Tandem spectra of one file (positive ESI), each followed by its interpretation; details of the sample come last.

dict(id="F1", precursor_mz=465.3940, productMz=[149.132, 245.226, 167.142, 263.238, 161.130, 147.117, 185.154, 175.148, 163.147, 264.238, 179.143, 246.230, 151.149, 179.180, 237.108, 189.165, 191.177, 168.144, 219.209, 151.111, 387.295, 162.135, 331.259, 165.128, 177.159, 150.134, 249.185, 181.160], RelativeIntensity=[100, 69, 56, 45, 27, 24, 24, 19, 17, 13, 12, 11, 10, 8, 7, 7, 6, 6, 6, 6, 6, 5, 5, 5, 5, 5, 5, 5], label=["", "C18H29+", "C11H19O+", "C18H31O+", "", "", "C11H21O2+", "C13H19+", "", "", "C12H19O+", "", "C11H19+", "", "", "", "", "", "", "C10H15O+", "", "", "", "C11H17O+", "", "", "C16H25O2+", ""])
Result: Likely formula C29H52O4 ([M+H]+, ion C29H53O4+). Class: Fatty Acyls. Eluted at 5.4 min.
Chance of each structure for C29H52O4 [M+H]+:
  C=CCCCCCCCCC(=O)OC(CC=CCCCCCCCC(=O)O)CCCCCC (17%)
  7-[(9Z,12Z)-octadeca-9,12-dienoyl]oxyundecanoic acid, CCCCCC=CCC=CCCCCCCCC(=O)OC(CCCC)CCCCCC(=O)O (6%)
  3-[(9Z,12Z)-octadeca-9,12-dienoyl]oxyundecanoic acid, CCCCCC=CCC=CCCCCCCCC(=O)OC(CCCCCCCC)CC(=O)O (4%)
  3-hydroxy nonanoic acid-C20:2, CCCCCC=CCC=CCCCCCCCCCC(=O)OC(CCCCCC)CC(=O)O (3%)
  other (70%)

dict(id="F2", precursor_mz=767.5822, productMz=[357.279, 355.263, 358.282, 356.268, 247.169, 275.200, 201.163, 359.288, 339.269, 215.178, 195.138, 175.147, 161.132, 163.147, 149.133, 373.274, 713.552, 221.154], RelativeIntensity=[100, 35, 29, 7, 5, 4, 4, 3, 3, 3, 3, 3, 3, 2, 2, 2, 2, 2], label=["C24H37O2+", "C24H35O2+", "", "", "C16H23O2+", "C18H27O2+", "C15H21+", "", "", "", "", "", "", "", "", "", "", ""])
Result: [M+H]+ of C48H78O7; a weak lead is CC(CCC(=O)OC1CCC2(C)C(CCC3C2CC(O)C2(C)C(C(C)CCC(=O)O)CCC32)C1)C1CCC2C3CCC4CC(O)CCC4(C)C3CC(O)C12C or something close to it. Eluted at 5.4 min.
Chance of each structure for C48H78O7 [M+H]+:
  CC(CCC(=O)OC1CCC2(C)C(C1)CC(O)C1C2CCC2(C)C(C(C)CCC(=O)O)CCC12)C1CCC2C3C(O)CC4CC(O)CCC4(C)C3CCC12C (12%)
  CC(CCC(=O)OC1CCC2(C)C(CCC3C2CC(O)C2(C)C(C(C)CCC(=O)O)CCC32)C1)C1CCC2C3CCC4CC(O)CCC4(C)C3CC(O)C12C (8%)
  CC(CCC(=O)O)C1CCC2C3C(O)CC4CC(OC(=O)CCC(C)C5CCC6C7CCC8CC(O)CCC8(C)C7CC(O)C56C)CCC4(C)C3CCC12C (3%)
  CC(CCC(=O)OC1CCC2(C)C(C1)CC(O)C1C2CCC2(C)C(C(C)CCC(=O)O)CCC12)C1CCC2C3CC(O)C4CC(O)CCC4(C)C3CCC12C (3%)
  CC(CCC(=O)OC1CC2CC(O)CCC2(C)C2CCC3(C)C(C(C)CCC(=O)O)CCC3C12)C1CCC2C3C(O)CC4CC(O)CCC4(C)C3CCC12C (3%)
  other (71%)

dict(id="F3", precursor_mz=413.3032, productMz=[413.303, 371.256, 372.259, 209.073, 267.117, 411.318, 197.082], RelativeIntensity=[100, 13, 3, 3, 2, 2, 2], label=["C25H42NaO3+ (precursor)", "C22H36NaO3+ (loss of C3H6)", "", "", "", "", ""])
Result: Likely formula C25H42O3 ([M+Na]+, ion C25H42NaO3+). Another ion of the same compound would help confirm this. Eluted at 5.4 min.

dict(id="F4", precursor_mz=391.3209, productMz=[331.263, 149.096, 147.117, 163.146, 332.269, 161.131, 173.132, 145.101, 149.131, 303.267, 313.248, 159.115, 314.258, 163.111, 289.215, 148.119, 175.147, 245.174, 150.103, 265.221, 181.157, 146.103, 225.184, 237.220, 333.264, 167.137, 225.047, 187.146], RelativeIntensity=[100, 63, 63, 25, 22, 22, 20, 18, 18, 18, 13, 13, 10, 9, 9, 8, 8, 8, 8, 7, 7, 7, 7, 6, 6, 6, 6, 5], label=["C22H35O2+ (loss of C3H8O)", "C10H13O+", "", "", "", "", "C13H17+", "", "", "C21H35O+ (loss of C4H8O2)", "", "", "", "C11H15O+", "", "", "C13H19+", "", "", "", "", "", "C14H25O2+ (loss of C11H18O)", "", "", "", "", ""])
Result: Likely formula C25H42O3 ([M+H]+, ion C25H43O3+). Eluted at 5.5 min.

dict(id="F5", precursor_mz=633.5087, productMz=[597.487, 339.269, 201.164, 321.257, 579.478, 598.491, 215.179, 340.271, 161.131, 175.147, 149.132, 345.242, 580.482, 357.279, 561.467, 159.117, 337.254, 322.261, 147.115, 163.112, 189.165, 163.147, 177.128, 599.490, 331.263, 145.102, 515.413, 487.378], RelativeIntensity=[100, 72, 49, 42, 42, 42, 28, 25, 25, 24, 22, 21, 20, 17, 17, 16, 14, 14, 13, 12, 12, 11, 11, 11, 10, 10, 10, 10], label=["C39H65O4+ (loss of 2 H2O)", "C24H35O+", "C15H21+", "C24H33+", "C39H63O3+ (loss of 3 H2O)", "", "C16H23+", "", "", "C13H19+", "", "C22H33O3+", "", "C24H37O2+", "C39H61O2+ (loss of H8O4)", "", "", "", "", "C11H15O+", "", "", "C12H17O+", "", "C22H35O2+", "", "", "C31H51O4+ (loss of C8H18O2)"])
Result: Best ion formula, uncertain: C39H69O6+. Eluted at 5.5 min.

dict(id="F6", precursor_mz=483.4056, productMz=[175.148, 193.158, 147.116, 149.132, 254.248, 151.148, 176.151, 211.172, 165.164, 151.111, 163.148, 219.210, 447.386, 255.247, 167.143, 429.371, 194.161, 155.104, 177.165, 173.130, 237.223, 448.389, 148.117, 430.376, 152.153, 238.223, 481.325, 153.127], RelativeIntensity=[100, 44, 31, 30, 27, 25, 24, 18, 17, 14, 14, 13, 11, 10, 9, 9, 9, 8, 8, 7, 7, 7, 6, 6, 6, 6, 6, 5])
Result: Low-mass fragments fit 167.143 C11H19O+, 165.164 C12H21+, 151.148 C11H19+, 151.111 C10H15O+. Eluted at 5.6 min.

dict(id="F7", precursor_mz=515.3717, productMz=[515.372, 331.224, 332.227, 321.240, 149.134, 163.148, 147.116, 181.159, 513.371, 153.126, 245.223, 159.115], RelativeIntensity=[100, 67, 15, 6, 3, 2, 2, 2, 2, 1, 1, 1], label=["C30H52NaO5+ (precursor)", "C19H32NaO3+ (loss of C11H20O2)", "", "C18H34NaO3+ (loss of C12H18O2)", "", "", "", "", "", "", "", ""])
Result: Best ion formula, uncertain: C30H52NaO5+. Another ion of the same compound would help confirm this. Eluted at 5.6 min.

dict(id="F8", precursor_mz=739.5511, productMz=[275.236, 355.263, 331.264, 356.267, 276.241, 349.273, 332.266, 345.243, 265.215, 337.255, 313.254, 245.153, 357.277, 147.117, 350.277, 159.117, 347.256, 247.242, 381.299, 277.218, 145.101, 327.235, 259.168, 737.497, 227.145, 289.214, 277.241, 305.210], RelativeIntensity=[100, 96, 48, 25, 19, 19, 14, 13, 12, 9, 8, 7, 7, 6, 6, 6, 5, 5, 5, 5, 5, 5, 5, 4, 4, 4, 4, 4], label=["C19H31O+", "C24H35O2+", "", "", "", "C22H37O3+", "", "", "C17H29O2+", "", "", "C16H21O2+", "", "", "", "", "", "C18H31+", "C23H41O4+", "", "", "", "C17H23O2+", "", "", "", "", ""])
Result: Best ion formula, uncertain: C46H75O7+. Eluted at 5.6 min.

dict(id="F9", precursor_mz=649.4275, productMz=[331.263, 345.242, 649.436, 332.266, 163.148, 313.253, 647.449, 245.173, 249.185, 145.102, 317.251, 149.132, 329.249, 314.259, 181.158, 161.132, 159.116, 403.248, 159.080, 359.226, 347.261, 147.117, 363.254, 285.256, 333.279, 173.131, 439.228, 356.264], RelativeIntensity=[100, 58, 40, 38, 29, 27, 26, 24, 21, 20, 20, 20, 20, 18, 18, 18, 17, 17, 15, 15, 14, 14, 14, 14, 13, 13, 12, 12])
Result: Unknown. Eluted at 5.6 min.

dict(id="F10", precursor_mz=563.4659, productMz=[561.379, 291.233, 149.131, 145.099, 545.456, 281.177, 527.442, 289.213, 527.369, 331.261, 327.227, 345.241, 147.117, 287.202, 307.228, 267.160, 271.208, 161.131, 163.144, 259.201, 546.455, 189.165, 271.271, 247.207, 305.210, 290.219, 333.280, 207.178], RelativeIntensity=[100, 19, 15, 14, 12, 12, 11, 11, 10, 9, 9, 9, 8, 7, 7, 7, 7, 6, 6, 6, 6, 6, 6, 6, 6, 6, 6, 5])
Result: Unknown. Eluted at 5.7 min.

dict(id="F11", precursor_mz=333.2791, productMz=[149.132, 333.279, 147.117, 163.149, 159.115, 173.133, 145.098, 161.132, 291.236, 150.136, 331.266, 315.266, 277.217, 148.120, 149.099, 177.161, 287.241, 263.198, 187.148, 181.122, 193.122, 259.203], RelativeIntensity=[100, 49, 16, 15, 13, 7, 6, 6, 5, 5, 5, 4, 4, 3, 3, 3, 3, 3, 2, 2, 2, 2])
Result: Formula candidates: C22H37O2+ 0.80. The first would be C22H36O2 as [M+H]+. Eluted at 5.7 min.

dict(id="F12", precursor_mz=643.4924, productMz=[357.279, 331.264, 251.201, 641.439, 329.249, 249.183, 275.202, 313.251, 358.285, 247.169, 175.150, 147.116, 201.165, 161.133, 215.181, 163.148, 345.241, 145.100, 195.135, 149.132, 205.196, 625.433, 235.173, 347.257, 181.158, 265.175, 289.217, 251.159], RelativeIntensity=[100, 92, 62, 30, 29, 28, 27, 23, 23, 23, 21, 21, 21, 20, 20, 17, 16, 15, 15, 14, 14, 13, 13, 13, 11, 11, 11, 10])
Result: No annotation. Eluted at 5.7 min.

dict(id="F13", precursor_mz=485.4204, productMz=[177.163, 195.174, 237.220, 219.211, 149.132, 167.143, 153.126, 163.147, 178.166, 213.185, 431.387, 196.178, 449.400, 255.232, 238.225, 220.213, 157.123, 185.153, 181.158, 153.163, 175.149, 151.147, 403.394, 168.145, 450.405, 147.118, 154.132, 150.136], RelativeIntensity=[100, 69, 36, 33, 24, 17, 17, 14, 13, 12, 10, 10, 10, 9, 8, 7, 7, 6, 6, 5, 4, 4, 4, 3, 3, 3, 3, 3], label=["C13H21+", "C13H23O+", "C16H29O+", "C16H27+", "", "C11H19O+", "C10H17O+", "", "", "C13H25O2+", "C29H51O2+ (loss of 3 H2O)", "", "", "C16H31O2+", "", "", "", "C11H21O2+", "C12H21O+", "C11H21+", "", "", "", "", "", "", "", ""])
Result: Likely formula C29H56O5 ([M+H]+, ion C29H57O5+). Class: Fatty Acyls. This scan alone may not settle the call. Eluted at 5.8 min.

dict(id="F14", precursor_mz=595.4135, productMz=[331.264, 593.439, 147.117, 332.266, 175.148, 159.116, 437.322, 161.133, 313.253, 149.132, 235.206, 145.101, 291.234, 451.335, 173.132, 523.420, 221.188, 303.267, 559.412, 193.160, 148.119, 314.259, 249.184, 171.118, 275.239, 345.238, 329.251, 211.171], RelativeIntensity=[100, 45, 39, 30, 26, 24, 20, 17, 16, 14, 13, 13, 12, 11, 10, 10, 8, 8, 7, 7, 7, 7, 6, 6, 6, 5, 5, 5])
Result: Low-mass fragments fit 173.132 C13H17+. Eluted at 5.8 min.

dict(id="F15", precursor_mz=405.3367, productMz=[275.237, 276.240, 331.263, 145.100, 147.116, 259.206, 161.132, 159.116, 257.227, 149.132, 332.267, 175.148, 313.253, 149.095], RelativeIntensity=[100, 20, 10, 8, 7, 5, 4, 4, 4, 3, 3, 2, 2, 2], label=["C19H31O+ (loss of C7H14O2)", "", "C22H35O2+ (loss of C4H10O)", "", "", "C18H27O+ (loss of C8H18O2)", "", "", "", "", "", "", "", ""])
Result: Best ion formula, uncertain: C26H45O3+. Eluted at 5.8 min.

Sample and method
Mass spectrometer: maXis
Run type: standard
Material: synthetic acyl ester mixture with fatty acid C22:3
Method: LC-MS/MS, maXis Q-ToF, positive mode
Title: Synthetic mixtures of acyl esters
